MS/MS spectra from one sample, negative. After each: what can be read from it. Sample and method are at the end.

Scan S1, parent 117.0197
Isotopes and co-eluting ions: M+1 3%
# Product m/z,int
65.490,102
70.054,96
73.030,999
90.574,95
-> Ion formula C4H5O4-; adduct and structure open. This scan alone may not settle the call. Observed at 1957 s. Collision energy 37.
Assigned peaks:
- 73.030: C3H5O2- (CO2 lost)

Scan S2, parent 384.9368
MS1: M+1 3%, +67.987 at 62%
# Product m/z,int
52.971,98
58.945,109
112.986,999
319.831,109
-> Reads as inorganic or metal-containing ion. Observed at 1968 s. Collision energy 37.

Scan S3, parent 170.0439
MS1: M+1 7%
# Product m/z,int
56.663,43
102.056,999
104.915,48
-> Tentative composition C5H9NNaO4-. This ion alone may not settle the call. Observed at 1958 s. Collision energy 37.
Assigned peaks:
- 102.056: C4H8NO2- (CHNaO2 lost)

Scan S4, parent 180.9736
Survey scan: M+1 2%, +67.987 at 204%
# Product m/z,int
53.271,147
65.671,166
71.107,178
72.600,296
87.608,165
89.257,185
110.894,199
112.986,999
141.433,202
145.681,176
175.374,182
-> Tentative composition C3HF3NaO4-. This ion alone may not settle the call. Much of the strong signal is not assigned to this ion. Observed at 1958 s. Collision energy 37.

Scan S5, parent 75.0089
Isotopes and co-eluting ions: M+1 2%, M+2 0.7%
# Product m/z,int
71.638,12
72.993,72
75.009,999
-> Ion formula C2H3O3-; adduct and structure open. May be an in-source fragment. Observed at 1981 s. Collision energy 37.

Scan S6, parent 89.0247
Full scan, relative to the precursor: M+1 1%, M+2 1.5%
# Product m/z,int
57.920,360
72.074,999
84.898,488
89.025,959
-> Ion formula C3H5O3-; adduct and structure open. Much of the strong signal is not assigned to this ion. Observed at 1959 s. Collision energy 37.

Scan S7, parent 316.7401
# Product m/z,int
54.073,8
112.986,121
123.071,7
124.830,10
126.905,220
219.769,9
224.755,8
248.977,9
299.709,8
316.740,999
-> Reads as inorganic or metal-containing ion. Observed at 1981 s. Collision energy 37.

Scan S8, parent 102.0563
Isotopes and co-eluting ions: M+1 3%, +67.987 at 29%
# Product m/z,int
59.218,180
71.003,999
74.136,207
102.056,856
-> Ion formula C4H8NO2-; adduct and structure open. This scan alone may not settle the call. Much of the strong signal is not assigned to this ion. Observed at 1982 s. Collision energy 37.

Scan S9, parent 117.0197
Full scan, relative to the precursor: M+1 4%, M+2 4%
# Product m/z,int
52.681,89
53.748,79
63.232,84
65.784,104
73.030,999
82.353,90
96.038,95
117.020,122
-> Ion formula C4H5O4-; adduct and structure open. This scan alone may not settle the call. Observed at 1982 s. Collision energy 37.
Assigned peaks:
- 117.020: C4H5O4- precursor
- 73.030: C3H5O2- (CO2 lost)

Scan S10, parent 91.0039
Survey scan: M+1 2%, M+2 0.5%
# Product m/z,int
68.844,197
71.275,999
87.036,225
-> Tentative composition C2H3O4-. This scan alone may not settle the call. Much of the strong signal is not assigned to this ion. Observed at 1974 s. Collision energy 37.

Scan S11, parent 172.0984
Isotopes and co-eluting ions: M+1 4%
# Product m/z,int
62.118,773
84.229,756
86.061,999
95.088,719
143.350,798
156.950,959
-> C8H14NO3-; most likely C8H15NO3 as [M-H]-. No structure assigned. Much of the strong signal is not assigned to this ion. Observed at 1973 s. Collision energy 37.

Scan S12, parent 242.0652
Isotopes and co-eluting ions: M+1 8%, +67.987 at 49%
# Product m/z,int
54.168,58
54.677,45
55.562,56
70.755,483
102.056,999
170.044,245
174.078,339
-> C8H13NNaO6-; most likely C7H13NO4 as [M-H+HCOONa]-. No structure assigned. This ion alone may not settle the call. Observed at 1979 s. Collision energy 37.
Assigned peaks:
- 174.078: C7H12NO4- (CHNaO2 lost)
- 170.044: C5H9NNaO4- (C3H4O2 lost)
- 102.056: C4H8NO2-

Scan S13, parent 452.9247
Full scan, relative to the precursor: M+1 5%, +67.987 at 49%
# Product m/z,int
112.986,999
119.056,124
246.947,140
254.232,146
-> Reads as inorganic or metal-containing ion. Observed at 1979 s. Collision energy 37.

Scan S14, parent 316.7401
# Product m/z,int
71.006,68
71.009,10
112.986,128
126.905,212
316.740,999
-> Reads as inorganic or metal-containing ion. Observed at 1957 s. Collision energy 37.

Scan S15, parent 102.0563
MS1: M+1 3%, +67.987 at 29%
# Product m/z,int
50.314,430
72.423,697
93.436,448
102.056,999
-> Ion formula C4H8NO2-; adduct and structure open. This scan alone may not settle the call. Much of the strong signal is not assigned to this ion. Observed at 1958 s. Collision energy 37.

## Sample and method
Species: Mus musculus
Acquired on: Thermo Q Exactive Plus Orbitrap
Genotype: wild type
Material: primary hepatocytes
Treatment: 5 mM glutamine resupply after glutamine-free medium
Time: 60 min after glutamine
Sample metadata: chromatography: Other; HILICpak VT50 2D column (150 mm x 2.0 mm, 5 µm particle size, Shodex, Japan)
Data set: GLS2KO vs WT mouse hepatocytes
